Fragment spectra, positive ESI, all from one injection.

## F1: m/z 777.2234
175.0411 4, 207.0652 58 <C11H11O4+>, 208.0685 12, 225.0759 5 <C11H13O5+>, 229.0460 6, 329.0805 4 <C21H13O4+>, 331.1021 4, 351.1067 7, 363.0659 4, 369.1197 6 <C17H21O9+>, 553.1528 100, 554.1586 26, 555.1556 7, 777.2224 11 <precursor>
Assignment: Tentatively COc1cc(C=CC(=O)OC2OC(COC3OC(CO)C(O)C(O)C3O)C(OC(=O)C=Cc3cc(OC)c(O)c(OC)c3)C(O)C2O)cc(OC)c1O or a related isomer (C34H42O19, [M+Na]+). Estimated probability 0.52. RT 3.8 min.
Chance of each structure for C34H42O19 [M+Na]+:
1,2-Disinapoylgentiobiose, COc1cc(C=CC(=O)OC2OC(COC3OC(CO)C(O)C(O)C3O)C(O)C(O)C2OC(=O)C=Cc2cc(OC)c(O)c(OC)c2)cc(OC)c1O, p=0.21
Sibiricose A4, COc1cc(C=CC(=O)OC2C(CO)OC(OC3(CO)OC(CO)C(O)C3OC(=O)C=Cc3cc(OC)c(O)c(OC)c3)C(O)C2O)cc(OC)c1O, p=0.07
COc1cc(C=CC(=O)OCC2OC(OCC3OC(OC(=O)C=Cc4cc(OC)c(O)c(OC)c4)C(O)C(O)C3O)C(O)C(O)C2O)cc(OC)c1O, p=0.06
COc1cc(C=CC(=O)OC2OC(COC3OC(CO)C(O)C(O)C3O)C(OC(=O)C=Cc3cc(OC)c(O)c(OC)c3)C(O)C2O)cc(OC)c1O, p=0.04
3',6-Disinapoylsucrose, COc1cc(C=CC(=O)OCC2OC(OC3(CO)OC(CO)C(O)C3OC(=O)C=Cc3cc(OC)c(O)c(OC)c3)C(O)C(O)C2O)cc(OC)c1O, p=0.04
not listed, p=0.58

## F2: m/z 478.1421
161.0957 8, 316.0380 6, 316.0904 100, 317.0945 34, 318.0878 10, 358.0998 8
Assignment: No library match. No confident formula. Mass differences fit C6H10O5 to 316.0904. RT 4.0 min.

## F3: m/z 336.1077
117.0575 11 <C8H7N+•>, 128.0498 8 <C9H6N+>, 129.0565 6, 130.0646 15 <C9H8N+>, 145.0521 37 <C9H7NO+•>, 146.0579 7, 160.0758 100 <C10H10NO+>, 161.0788 9
Assignment: Tentatively COn1cc(CC2(O)C(=O)OC3C(O)COC32O)c2ccccc21 or a related isomer (C16H17NO7, [M+H]+). Estimated probability 0.53. RT 4.0 min.
Chance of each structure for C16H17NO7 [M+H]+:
COn1cc(CC2(O)C(=O)OC3C(O)COC32O)c2ccccc21, p=0.53
not listed, p=0.47

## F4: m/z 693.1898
130.0674 5, 160.0758 13 <C10H10NO+>, 168.0038 3, 197.0052 60 <C6H6NaO6+>, 198.0129 34, 199.0222 16 <C6H8NaO6+>, 207.0692 4, 215.0161 18 <C6H8NaO7+>, 216.0242 6, 327.0185 4, 327.0707 65 <C14H15O9+>, 328.0187 3, 328.0783 86 <C15H15NNaO6+>, 329.0810 15, 336.1109 4, 338.1143 3, 358.0905 100 <C16H17NNaO7+>, 359.0936 19
Assignment: Ion formula probably C32H34N2NaO14+. Estimated probability 0.68. RT 4.0 min.

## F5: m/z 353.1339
117.0575 5, 128.0485 4, 130.0648 18 <C9H8N+>, 131.0695 3, 145.0528 23 <C9H7NO+•>, 146.0583 5, 160.0757 100 <C10H10NO+>, 161.0794 13
Assignment: Ion formula probably C16H21N2O7+. This ion alone may not settle the call. Estimated probability 0.86. RT 4.0 min.

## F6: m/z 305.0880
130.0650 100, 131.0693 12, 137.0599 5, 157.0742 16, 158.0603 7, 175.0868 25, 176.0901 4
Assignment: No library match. Tentative formulas, best first: C13H13N4O5+, score 0.66. If right, neutral C13H12N4O5, [M+H]+. If C13H13N4O5+: main product ions: 175.0868 C10H11N2O+, 158.0603 C10H8NO+, 137.0599 C8H9O2+, 130.0650 C9H8N+. RT 4.0 min.

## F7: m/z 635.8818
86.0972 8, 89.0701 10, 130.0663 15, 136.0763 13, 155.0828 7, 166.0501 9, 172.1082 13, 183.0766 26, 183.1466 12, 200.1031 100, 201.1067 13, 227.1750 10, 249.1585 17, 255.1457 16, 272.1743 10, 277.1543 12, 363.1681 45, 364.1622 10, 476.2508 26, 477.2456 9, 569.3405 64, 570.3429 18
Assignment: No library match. No confident formula. Fragments with one fitting formula: 172.1082 C7H14N3O2+, 136.0763 C8H10NO+. RT 4.0 min.

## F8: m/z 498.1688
130.0650 100 <C9H8N+>, 131.0680 8, 139.9657 19 <CH2NO5S+>, 207.0600 4, 242.9930 20, 297.0030 7, 372.0350 11
Assignment: Likely formula C25H27N3O6S ([M+H]+, ion C25H28N3O6S+). This scan alone may not settle the call. Estimated probability 0.72. RT 4.0 min.

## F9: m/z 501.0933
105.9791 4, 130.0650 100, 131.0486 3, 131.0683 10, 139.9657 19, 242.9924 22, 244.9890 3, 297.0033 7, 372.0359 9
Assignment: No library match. No confident formula. Fragments with one fitting formula: 130.0650 C9H8N+. Often a marker: 130.0650 (indole methylene); isomers are possible. RT 4.0 min.

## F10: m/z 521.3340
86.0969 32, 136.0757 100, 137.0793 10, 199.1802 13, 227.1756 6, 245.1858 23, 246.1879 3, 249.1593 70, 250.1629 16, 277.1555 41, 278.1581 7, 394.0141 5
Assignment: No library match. No confident formula. Fragments with one fitting formula: 136.0757 C8H10NO+, 86.0969 C5H12N+. Often a marker: 136.0757 (tyrosine immonium), 86.0969 (leucine or isoleucine immonium); isomers are possible. RT 4.1 min.

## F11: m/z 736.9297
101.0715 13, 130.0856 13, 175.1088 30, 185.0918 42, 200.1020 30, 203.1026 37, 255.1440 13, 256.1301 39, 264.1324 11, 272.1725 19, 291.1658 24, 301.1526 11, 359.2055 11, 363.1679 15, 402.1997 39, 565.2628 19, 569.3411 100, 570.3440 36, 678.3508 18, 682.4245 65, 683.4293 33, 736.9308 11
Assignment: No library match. No confident formula. Fragments with one fitting formula: 101.0715 C4H9N2O+. RT 4.1 min.

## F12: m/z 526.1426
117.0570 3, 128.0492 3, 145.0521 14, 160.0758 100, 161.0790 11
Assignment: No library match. Tentative formulas, best first: C23H25N3NaO10+, score 0.11. RT 4.1 min.

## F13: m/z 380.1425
130.0649 100 <C9H8N+>, 131.0685 15, 259.1223 27 <C18H15N2+>, 260.1253 4
Assignment: Ion formula probably C21H22N3O2S+. Estimated probability 0.55. RT 4.3 min.
Chance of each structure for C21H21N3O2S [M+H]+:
NC(CSCc1c(Cc2c[nH]c3ccccc23)[nH]c2ccccc12)C(=O)O, p=0.39
not listed, p=0.61

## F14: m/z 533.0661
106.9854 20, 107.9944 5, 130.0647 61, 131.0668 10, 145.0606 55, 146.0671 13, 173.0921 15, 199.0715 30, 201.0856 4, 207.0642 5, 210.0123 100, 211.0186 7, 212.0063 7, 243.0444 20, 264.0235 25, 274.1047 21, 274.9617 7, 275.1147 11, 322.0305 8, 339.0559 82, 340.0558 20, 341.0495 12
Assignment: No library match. No confident formula. Fragments with one fitting formula: 173.0921 C7H13N2O3+, 145.0606 C5H9N2O3+, 130.0647 C9H8N+. Often a marker: 130.0647 (indole methylene); isomers are possible. RT 4.3 min.

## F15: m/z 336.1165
130.0647 100 <C9H8N+>, 131.0034 5, 131.0677 6, 148.0186 4, 149.0287 15 <C8H7NS+•>, 155.0601 17 <C10H7N2+>, 156.0700 22, 157.0739 3, 162.0369 49 <C9H8NS+>, 163.0379 4, 189.0480 69 <C10H9N2S+>, 190.0495 9, 191.0459 4, 207.0574 4
Assignment: Likely formula C19H17N3OS ([M+H]+, ion C19H18N3OS+). Estimated probability 0.74. RT 4.9 min.
Chance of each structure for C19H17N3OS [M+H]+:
O=C(CSc1nccn1-c1ccccc1)N1CCc2ccccc21, p=0.29
not listed, p=0.71

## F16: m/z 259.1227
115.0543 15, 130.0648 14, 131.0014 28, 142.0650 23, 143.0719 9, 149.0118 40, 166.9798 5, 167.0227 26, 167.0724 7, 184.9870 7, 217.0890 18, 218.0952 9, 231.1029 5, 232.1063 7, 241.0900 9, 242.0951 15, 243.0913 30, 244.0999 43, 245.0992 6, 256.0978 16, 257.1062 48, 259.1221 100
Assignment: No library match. No confident formula. Mass differences fit NH3 to 242.0951. RT 5.1 min.

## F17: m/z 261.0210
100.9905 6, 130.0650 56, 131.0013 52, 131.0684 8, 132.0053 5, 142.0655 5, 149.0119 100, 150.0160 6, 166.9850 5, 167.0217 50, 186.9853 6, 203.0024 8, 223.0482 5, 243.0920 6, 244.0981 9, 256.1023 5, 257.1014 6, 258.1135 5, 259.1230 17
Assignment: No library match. No confident formula. RT 5.3 min.

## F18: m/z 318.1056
243.0920 15 <C17H11N2+>, 244.0987 100 <C17H12N2+•>, 245.1035 13, 256.0998 11 <C18H12N2+•>, 257.1070 58 <C18H13N2+>, 258.1104 11, 284.1186 38 <C19H14N3+>, 285.1217 7
Assignment: Likely formula C19H15N3S ([M+H]+, ion C19H16N3S+). Estimated probability 0.73. RT 5.8 min.

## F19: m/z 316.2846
60.0467 12, 81.0702 16 <C6H9+>, 91.0537 10 <C7H7+>, 93.0691 11 <C7H9+>, 95.0859 34 <C7H11+>, 109.1016 18 <C8H13+>, 121.1017 8 <C9H13+>, 133.0997 10, 135.1187 12, 243.0914 21, 244.0995 100, 245.1027 12, 250.2527 21 <C17H32N+>, 257.1071 53, 262.2542 17 <C18H32N+>, 268.2648 13, 280.2629 89 <C18H34NO+>, 281.2667 10, 284.1171 29, 298.2737 47 <C18H36NO2+>, 299.2784 9, 316.2848 26 <precursor>
Assignment: Ion formula probably C18H38NO3+. Estimated probability 0.88. RT 5.8 min.

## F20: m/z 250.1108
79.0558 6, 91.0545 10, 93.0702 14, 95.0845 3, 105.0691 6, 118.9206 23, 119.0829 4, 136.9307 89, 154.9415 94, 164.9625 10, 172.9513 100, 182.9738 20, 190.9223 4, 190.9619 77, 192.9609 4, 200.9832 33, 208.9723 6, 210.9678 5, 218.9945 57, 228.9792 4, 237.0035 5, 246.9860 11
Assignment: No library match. No confident formula. Fragments with one fitting formula: 93.0702 C7H9+, 91.0545 C7H7+. RT 6.8 min.

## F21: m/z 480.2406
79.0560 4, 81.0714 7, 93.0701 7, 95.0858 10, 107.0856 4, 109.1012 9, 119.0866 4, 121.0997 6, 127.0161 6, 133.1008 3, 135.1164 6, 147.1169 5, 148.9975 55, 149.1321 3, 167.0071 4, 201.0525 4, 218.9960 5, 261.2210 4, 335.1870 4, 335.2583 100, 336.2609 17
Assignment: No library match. No confident formula. Fragments with one fitting formula: 135.1164 C10H15+, 109.1012 C8H13+, 95.0858 C7H11+, 93.0701 C7H9+. RT 6.8 min.

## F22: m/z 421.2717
98.9846 31 <H4O4P+>, 109.1002 5 <C8H13+>, 155.0107 100 <C3H8O5P+>, 183.0413 71 <C5H12O5P+>
Assignment: Ion formula probably C21H42O6P+. Estimated probability 0.58. RT 7.6 min.

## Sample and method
Source given for the study: food metagenome
Acquired on: maXis
Preparation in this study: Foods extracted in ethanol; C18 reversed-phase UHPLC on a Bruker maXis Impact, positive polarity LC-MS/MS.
Extract: ethanol
Method: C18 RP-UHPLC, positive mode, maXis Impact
Dose: 10x dilution
Material: food
Dataset: FOOD Project - Plate 1
